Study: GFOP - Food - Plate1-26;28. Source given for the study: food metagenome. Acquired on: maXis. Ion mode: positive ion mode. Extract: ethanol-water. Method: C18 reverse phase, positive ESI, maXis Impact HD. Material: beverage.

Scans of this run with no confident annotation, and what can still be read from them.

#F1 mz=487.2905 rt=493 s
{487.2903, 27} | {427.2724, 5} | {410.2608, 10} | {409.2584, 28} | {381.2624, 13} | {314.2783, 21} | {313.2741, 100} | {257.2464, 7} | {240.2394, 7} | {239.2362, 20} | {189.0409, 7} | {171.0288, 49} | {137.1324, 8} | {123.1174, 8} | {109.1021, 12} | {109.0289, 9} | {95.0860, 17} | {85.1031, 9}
Small ions: 137.1324 C10H17+, 123.1174 C9H15+, 109.1021 C8H13+, 95.0860 C7H11+. No formula scored well. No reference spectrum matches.

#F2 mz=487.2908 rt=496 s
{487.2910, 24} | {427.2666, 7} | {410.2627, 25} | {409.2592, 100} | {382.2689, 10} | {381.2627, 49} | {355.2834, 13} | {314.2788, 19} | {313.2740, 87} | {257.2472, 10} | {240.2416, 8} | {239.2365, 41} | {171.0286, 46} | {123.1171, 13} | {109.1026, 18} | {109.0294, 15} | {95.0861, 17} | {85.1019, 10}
Small ions: 123.1171 C9H15+, 109.1026 C8H13+, 109.0294 C6H5O2+, 95.0861 C7H11+, 85.1019 C6H13+. No formula scored well. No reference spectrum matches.

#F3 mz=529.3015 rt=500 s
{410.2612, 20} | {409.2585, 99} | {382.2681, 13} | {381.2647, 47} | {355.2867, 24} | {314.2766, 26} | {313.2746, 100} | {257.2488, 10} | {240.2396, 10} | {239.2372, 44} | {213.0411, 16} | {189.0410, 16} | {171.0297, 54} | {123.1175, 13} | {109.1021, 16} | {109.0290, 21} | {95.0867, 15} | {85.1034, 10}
Small ions: 123.1175 C9H15+, 109.1021 C8H13+, 95.0867 C7H11+. No formula scored well. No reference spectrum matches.

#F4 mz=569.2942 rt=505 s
{569.2936, 25} [C27H46NaO11+ precursor] | {314.2773, 21} | {313.2741, 100} [C19H37O3+] | {258.0305, 4} | {257.2467, 7} | {257.0264, 54} [C8H10NaO8+] | {239.2360, 5} | {215.0166, 3} | {95.0866, 2}
Ion formula probably C27H46NaO11+.
Candidates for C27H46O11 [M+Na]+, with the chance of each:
- 33% CCCCCCCCCCCCCCCC(=O)OCC(O)COC(=O)C(OC(C)=O)C(OC(C)=O)C(=O)O
- 7% CCCCCCCCCCCCCCCC(=O)OCC(CO)OC(=O)C(OC(C)=O)C(OC(C)=O)C(=O)O
- 60% other

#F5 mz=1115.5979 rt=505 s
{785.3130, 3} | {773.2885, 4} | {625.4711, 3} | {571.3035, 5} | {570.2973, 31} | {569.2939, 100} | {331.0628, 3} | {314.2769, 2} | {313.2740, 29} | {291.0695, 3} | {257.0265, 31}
Composition C54H92NaO22+; not identified further. Another ion of the same compound would help confirm this. Some main peaks are unassigned, so the spectrum may be mixed.

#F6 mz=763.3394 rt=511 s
{529.3014, 42} [C27H45O10+] | {488.2925, 22} | {487.2904, 79} [C25H43O9+] | {469.2803, 19} [C25H41O8+] | {441.2849, 56} [C24H41O7+] | {427.2701, 17} [C23H39O7+] | {410.2625, 25} | {409.2593, 100} [C23H37O6+] | {399.2741, 49} [C22H39O6+] | {381.2628, 18} [C22H37O5+] | {355.2852, 39} [C21H39O4+] | {313.2744, 71} [C19H37O3+] | {285.0240, 22} [C11H9O9+] | {267.0133, 36} [C11H7O8+] | {239.2371, 36} [C16H31O+] | {213.0397, 33} [C9H9O6+] | {203.0541, 19} | {171.0291, 30} [C7H7O5+]
Tentatively CCCCCCCCCCCCCCCC(=O)OCC(COC(=O)C(OC(C)=O)C(OC(C)=O)C(=O)O)OC(=O)C(OC(C)=O)C(OC(C)=O)C(=O)O or a related isomer (C35H54O18, [M+H]+). Likely class: Carboxylic acids and derivatives.
Candidates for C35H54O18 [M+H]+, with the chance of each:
- 56% CCCCCCCCCCCCCCCC(=O)OCC(COC(=O)C(OC(C)=O)C(OC(C)=O)C(=O)O)OC(=O)C(OC(C)=O)C(OC(C)=O)C(=O)O
- 44% other

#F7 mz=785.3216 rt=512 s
{785.3197, 100} [C35H54NaO18+ precursor] | {697.3052, 6} | {552.2871, 9} | {551.2839, 32} | {492.2640, 5} | {491.2623, 22} [C25H40NaO8+] | {450.2542, 6} | {449.2528, 27} | {432.2427, 7} | {431.2417, 29} | {410.2614, 5} | {409.2579, 19} | {355.2827, 6} [C19H40NaO4+] | {319.2607, 4} [C19H36NaO2+] | {313.2745, 12} [C19H37O3+] | {257.0272, 14} [C8H10NaO8+] | {239.2379, 4} [C16H31O+] | {150.9999, 28} [C5H4NaO4+]
Tentatively CCCCCCCCCCCCCCCC(=O)OCC(COC(=O)C(OC(C)=O)C(OC(C)=O)C(=O)O)OC(=O)C(OC(C)=O)C(OC(C)=O)C(=O)O or a related isomer (C35H54O18, [M+Na]+). Likely class: Carboxylic acids and derivatives.
Candidates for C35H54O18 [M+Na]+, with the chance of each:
- 51% CCCCCCCCCCCCCCCC(=O)OCC(COC(=O)C(OC(C)=O)C(OC(C)=O)C(=O)O)OC(=O)C(OC(C)=O)C(OC(C)=O)C(=O)O
- 49% other

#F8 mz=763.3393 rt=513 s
{529.3026, 30} [C27H45O10+] | {488.2947, 24} | {487.2912, 73} [C25H43O9+] | {469.2807, 19} [C25H41O8+] | {441.2861, 60} [C24H41O7+] | {410.2614, 25} | {409.2593, 100} [C23H37O6+] | {399.2739, 56} [C22H39O6+] | {381.2645, 25} [C22H37O5+] | {355.2858, 40} [C21H39O4+] | {314.2773, 18} | {313.2743, 90} [C19H37O3+] | {285.0233, 19} [C11H9O9+] | {267.0141, 40} [C11H7O8+] | {239.2373, 37} [C16H31O+] | {213.0388, 34} [C9H9O6+] | {203.0558, 20} [C8H11O6+] | {171.0295, 33} [C7H7O5+]
Tentatively CCCCCCCCCCCCCCCC(=O)OCC(COC(=O)C(OC(C)=O)C(OC(C)=O)C(=O)O)OC(=O)C(OC(C)=O)C(OC(C)=O)C(=O)O or a related isomer (C35H54O18, [M+H]+). Likely class: Carboxylic acids and derivatives.
Candidates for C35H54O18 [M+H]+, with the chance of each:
- 56% CCCCCCCCCCCCCCCC(=O)OCC(COC(=O)C(OC(C)=O)C(OC(C)=O)C(=O)O)OC(=O)C(OC(C)=O)C(OC(C)=O)C(=O)O
- 44% other

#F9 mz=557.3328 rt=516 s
{497.3106, 9} [C27H45O8+ (loss of C2H4O2)] | {438.2944, 27} | {437.2904, 71} [C25H41O6+] | {410.2990, 17} | {409.2960, 32} [C24H41O5+] | {383.3163, 28} [C23H43O4+] | {376.7791, 10} | {343.3132, 8} | {342.3051, 21} | {341.3055, 100} [C21H41O3+] | {267.2683, 30} [C18H35O+] | {249.2599, 9} [C18H33+] | {213.0399, 15} [C9H9O6+] | {189.0375, 17} | {171.0286, 34} [C7H7O5+] | {129.0191, 8} [C5H5O4+] | {109.1020, 9} [C8H13+] | {95.0871, 10}
C29H49O10+; most likely C29H48O10 as [M+H]+. No structure assigned.
Candidates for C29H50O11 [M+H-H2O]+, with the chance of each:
- 8% CCCCCCCCCCCCCCCCCC(=O)OCC(O)COC(=O)C(OC(C)=O)C(OC(C)=O)C(=O)O
- 4% CCCCCCCCCCCCCCCCCC(=O)OCC(CO)OC(=O)C(OC(C)=O)C(OC(C)=O)C(=O)O
- 88% other

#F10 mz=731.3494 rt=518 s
{729.3301, 7} | {558.3349, 17} | {557.3330, 53} [C29H49O10+] | {497.3113, 20} [C27H45O8+] | {455.3001, 15} [C25H43O7+] | {438.2945, 29} | {437.2904, 100} [C25H41O6+] | {409.2950, 22} [C24H41O5+] | {384.3198, 11} | {383.3163, 44} [C23H43O4+] | {342.3082, 12} | {341.3056, 59} [C21H41O3+] | {267.2684, 28} [C18H35O+] | {267.0140, 15} [C11H7O8+] | {231.0499, 9} [C9H11O7+] | {213.0385, 20} | {189.0397, 10} [C7H9O6+] | {171.0291, 17} [C7H7O5+]
Ion formula probably C35H55O16+.

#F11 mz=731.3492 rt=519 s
{729.3311, 10} | {558.3358, 13} | {557.3328, 39} [C29H49O10+] | {497.3119, 16} [C27H45O8+] | {455.3012, 14} [C25H43O7+] | {438.2947, 24} | {437.2906, 100} [C25H41O6+] | {409.2953, 26} [C24H41O5+] | {384.3195, 10} | {383.3167, 43} [C23H43O4+] | {342.3089, 14} | {341.3050, 64} [C21H41O3+] | {267.2689, 24} [C18H35O+] | {267.0140, 13} [C11H7O8+] | {231.0500, 8} [C9H11O7+] | {213.0393, 24} [C9H9O6+] | {189.0394, 11} [C7H9O6+] | {171.0296, 23} [C7H7O5+]
Ion formula probably C35H55O16+.

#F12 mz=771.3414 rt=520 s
{771.3426, 100} [C35H56NaO17+ precursor] | {580.3169, 19} | {579.3118, 58} | {537.3044, 26} | {519.2904, 39} | {478.2850, 24} | {477.2838, 82} | {464.3061, 24} | {463.3050, 90} | {460.2753, 15} | {459.2734, 58} | {437.2901, 41} | {409.2960, 14} | {347.2916, 16} [C21H40NaO2+] | {341.3071, 34} [C21H41O3+] | {257.0302, 13} [C10H9O8+] | {215.0151, 15} | {151.0000, 64} [C5H4NaO4+]
Ion formula probably C35H56NaO17+.

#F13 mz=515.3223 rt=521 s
{515.3243, 17} [C27H47O9+ precursor] | {513.3038, 6} | {438.2918, 8} | {437.2903, 21} [C25H41O6+ (loss of C2H6O3)] | {427.3056, 7} [C24H43O6+ (loss of C3H4O3)] | {410.2981, 6} | {409.2951, 11} [C24H41O5+] | {342.3070, 24} | {341.3062, 100} [C21H41O3+] | {285.2805, 9} [C18H37O2+] | {267.2674, 17} | {171.0285, 42} [C7H7O5+] | {123.1163, 8} [C9H15+] | {109.1006, 10} [C8H13+] | {95.0866, 19} [C7H11+] | {83.0870, 8} | {81.0707, 7} [C6H9+] | {71.0871, 8}
Ion formula probably C27H47O9+.

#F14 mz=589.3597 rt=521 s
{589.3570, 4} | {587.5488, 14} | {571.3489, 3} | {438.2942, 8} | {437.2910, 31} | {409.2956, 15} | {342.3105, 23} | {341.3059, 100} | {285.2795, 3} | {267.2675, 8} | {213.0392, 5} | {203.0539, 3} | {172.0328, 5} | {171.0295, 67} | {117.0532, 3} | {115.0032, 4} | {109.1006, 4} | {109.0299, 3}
Precursor loses C6H12O6 to 409.2956. Candidate ion formulas, none certain: C31H49N4O7+ (94% of fragment height). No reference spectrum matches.

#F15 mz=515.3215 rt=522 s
{515.3221, 24} [C27H47O9+ precursor] | {439.2987, 8} | {438.2956, 26} | {437.2899, 100} [C25H41O6+ (loss of C2H6O3)] | {410.3005, 10} | {409.2939, 40} [C24H41O5+] | {383.3143, 15} | {342.3080, 18} | {341.3068, 66} [C21H41O3+] | {285.2773, 7} | {267.2690, 27} [C18H35O+] | {189.0402, 7} [C7H9O6+] | {171.0291, 27} [C7H7O5+] | {123.1167, 17} [C9H15+] | {109.1020, 12} [C8H13+] | {109.0293, 19} [C6H5O2+] | {95.0872, 20} | {85.1028, 13}
Ion formula probably C27H47O9+.

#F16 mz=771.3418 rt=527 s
{771.3411, 100} [C35H56NaO17+ precursor] | {729.3322, 4} [C33H54NaO16+ (loss of C2H2O)] | {683.3264, 7} | {579.3133, 10} [C29H48NaO10+] | {538.3082, 4} | {537.3038, 15} [C27H46NaO9+] | {519.2950, 7} | {478.2877, 5} | {477.2820, 18} [C25H42NaO7+] | {463.3029, 4} [C25H44NaO6+] | {460.2760, 4} | {459.2734, 11} | {437.2908, 10} | {383.3185, 4} [C23H43O4+] | {347.2922, 10} [C21H40NaO2+] | {341.3053, 8} [C21H41O3+] | {257.0265, 12} [C8H10NaO8+] | {150.9996, 12}
Ion formula probably C35H56NaO17+.

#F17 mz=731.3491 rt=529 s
{731.3496, 22} [C35H55O16+ precursor] | {558.3355, 13} | {557.3325, 39} [C29H49O10+] | {497.3110, 17} [C27H45O8+] | {455.3000, 13} [C25H43O7+] | {438.2933, 32} | {437.2903, 100} [C25H41O6+] | {409.2958, 26} [C24H41O5+] | {384.3193, 12} | {383.3159, 45} [C23H43O4+] | {342.3093, 16} | {341.3058, 69} [C21H41O3+] | {267.2683, 34} [C18H35O+] | {267.0132, 12} [C11H7O8+] | {213.0397, 19} [C9H9O6+] | {189.0393, 12} [C7H9O6+] | {175.0238, 23} [C6H7O6+] | {171.0294, 24} [C7H7O5+]
Ion formula probably C35H55O16+.

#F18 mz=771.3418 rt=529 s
{771.3409, 100} [C35H56NaO17+ precursor] | {729.3284, 6} [C33H54NaO16+ (loss of C2H2O)] | {683.3278, 6} | {579.3138, 14} [C29H48NaO10+] | {537.3068, 17} | {520.2982, 4} | {519.2917, 10} [C27H44NaO8+] | {478.2878, 4} | {477.2819, 15} [C25H42NaO7+] | {463.3040, 8} [C25H44NaO6+] | {460.2719, 4} | {459.2720, 17} [C25H40NaO6+] | {437.2911, 11} | {347.2929, 10} [C21H40NaO2+] | {341.3063, 10} [C21H41O3+] | {257.0271, 12} [C8H10NaO8+] | {215.0152, 5} | {151.0004, 15} [C5H4NaO4+]
Ion formula probably C35H56NaO17+.

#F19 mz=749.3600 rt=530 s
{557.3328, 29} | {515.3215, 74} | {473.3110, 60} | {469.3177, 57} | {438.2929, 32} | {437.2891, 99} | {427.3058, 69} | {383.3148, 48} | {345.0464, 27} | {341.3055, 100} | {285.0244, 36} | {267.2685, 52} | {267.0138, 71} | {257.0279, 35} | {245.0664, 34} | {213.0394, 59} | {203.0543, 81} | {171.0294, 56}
No formula scored well. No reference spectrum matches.

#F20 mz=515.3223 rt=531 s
{515.3219, 15} [C27H47O9+ precursor] | {455.3018, 4} | {438.2943, 6} | {437.2899, 22} [C25H41O6+ (loss of C2H6O3)] | {409.2954, 11} [C24H41O5+] | {342.3088, 25} | {341.3055, 100} [C21H41O3+] | {285.2796, 4} [C18H37O2+] | {267.2683, 12} [C18H35O+] | {189.0396, 5} [C7H9O6+] | {175.0238, 4} [C6H7O6+] | {171.0290, 30} [C7H7O5+] | {123.1174, 5} [C9H15+] | {109.1016, 8} [C8H13+] | {109.0290, 5} [C6H5O2+] | {97.1016, 4} | {95.0865, 10} [C7H11+] | {85.1022, 5} [C6H13+]
Ion formula probably C27H47O9+.

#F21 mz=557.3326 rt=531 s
{555.3138, 37} | {438.2946, 29} | {437.2905, 96} [C25H41O6+] | {410.3020, 11} [C24H42O5+•] | {409.2950, 45} [C24H41O5+] | {384.3181, 9} | {383.3162, 32} [C23H43O4+] | {342.3087, 30} | {341.3055, 100} [C21H41O3+] | {285.2807, 10} [C18H37O2+] | {267.2688, 28} [C18H35O+] | {213.0389, 13} [C9H9O6+] | {189.0395, 14} [C7H9O6+] | {171.0294, 49} [C7H7O5+] | {123.1177, 10} [C9H15+] | {109.1017, 12} [C8H13+] | {109.0294, 14} [C6H5O2+] | {95.0864, 15} [C7H11+]
C29H49O10+; most likely C29H48O10 as [M+H]+. No structure assigned.
Candidates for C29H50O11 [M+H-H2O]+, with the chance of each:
- 8% CCCCCCCCCCCCCCCCCC(=O)OCC(O)COC(=O)C(OC(C)=O)C(OC(C)=O)C(=O)O
- 4% CCCCCCCCCCCCCCCCCC(=O)OCC(CO)OC(=O)C(OC(C)=O)C(OC(C)=O)C(=O)O
- 88% other

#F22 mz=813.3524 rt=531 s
{813.3528, 100} [C37H58NaO18+ precursor] | {580.3165, 29} | {579.3127, 97} [C29H48NaO10+] | {520.2961, 15} | {519.2932, 47} [C27H44NaO8+] | {478.2849, 15} | {477.2829, 60} [C25H42NaO7+] | {460.2782, 18} | {459.2729, 65} | {438.2963, 14} | {437.2898, 36} | {409.2940, 10} | {383.3168, 17} | {347.2917, 10} [C21H40NaO2+] | {342.3095, 7} | {341.3051, 19} [C21H41O3+] | {257.0269, 31} [C8H10NaO8+] | {151.0004, 73} [C5H4NaO4+]
Tentatively CCCCCCCCCCCCCCCCCC(=O)OCC(COC(=O)C(OC(C)=O)C(OC(C)=O)C(=O)O)OC(=O)C(OC(C)=O)C(OC(C)=O)C(=O)O or a related isomer (C37H58O18, [M+Na]+).
Candidates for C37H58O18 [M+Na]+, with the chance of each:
- 56% CCCCCCCCCCCCCCCCCC(=O)OCC(COC(=O)C(OC(C)=O)C(OC(C)=O)C(=O)O)OC(=O)C(OC(C)=O)C(OC(C)=O)C(=O)O
- 44% other

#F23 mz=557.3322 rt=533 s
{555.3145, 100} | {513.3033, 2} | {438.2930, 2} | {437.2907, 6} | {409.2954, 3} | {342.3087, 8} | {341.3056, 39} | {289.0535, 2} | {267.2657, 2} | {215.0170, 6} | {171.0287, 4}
Ion formula probably C29H49O10+. A better scan would help confirm this.

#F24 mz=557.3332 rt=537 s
{455.3010, 10} [C25H43O7+] | {438.2937, 29} | {437.2906, 100} [C25H41O6+] | {410.2994, 11} | {409.2955, 40} [C24H41O5+] | {384.3198, 8} | {383.3169, 30} [C23H43O4+] | {342.3108, 22} | {341.3055, 84} [C21H41O3+] | {267.2683, 32} [C18H35O+] | {213.0394, 12} [C9H9O6+] | {189.0390, 11} [C7H9O6+] | {171.0292, 44} [C7H7O5+] | {123.1171, 9} [C9H15+] | {109.1014, 12} [C8H13+] | {109.0290, 8} [C6H5O2+] | {95.0866, 12} [C7H11+] | {85.1027, 8}
C29H49O10+; most likely C29H48O10 as [M+H]+. No structure assigned.
Candidates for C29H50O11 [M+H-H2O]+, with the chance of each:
- 8% CCCCCCCCCCCCCCCCCC(=O)OCC(O)COC(=O)C(OC(C)=O)C(OC(C)=O)C(=O)O
- 4% CCCCCCCCCCCCCCCCCC(=O)OCC(CO)OC(=O)C(OC(C)=O)C(OC(C)=O)C(=O)O
- 88% other

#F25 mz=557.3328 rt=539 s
{455.3006, 11} [C25H43O7+] | {438.2938, 30} | {437.2906, 100} [C25H41O6+] | {410.2993, 13} | {409.2957, 46} [C24H41O5+] | {383.3165, 34} [C23H43O4+] | {342.3090, 24} | {341.3059, 99} [C21H41O3+] | {285.2794, 10} [C18H37O2+] | {267.2687, 34} [C18H35O+] | {213.0393, 14} [C9H9O6+] | {189.0398, 14} [C7H9O6+] | {171.0291, 60} [C7H7O5+] | {123.1175, 11} [C9H15+] | {109.1022, 14} [C8H13+] | {109.0289, 15} [C6H5O2+] | {95.0865, 17} [C7H11+] | {85.1021, 12} [C6H13+]
C29H49O10+; most likely C29H48O10 as [M+H]+. No structure assigned.
Candidates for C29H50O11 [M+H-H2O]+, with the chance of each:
- 8% CCCCCCCCCCCCCCCCCC(=O)OCC(O)COC(=O)C(OC(C)=O)C(OC(C)=O)C(=O)O
- 4% CCCCCCCCCCCCCCCCCC(=O)OCC(CO)OC(=O)C(OC(C)=O)C(OC(C)=O)C(=O)O
- 88% other
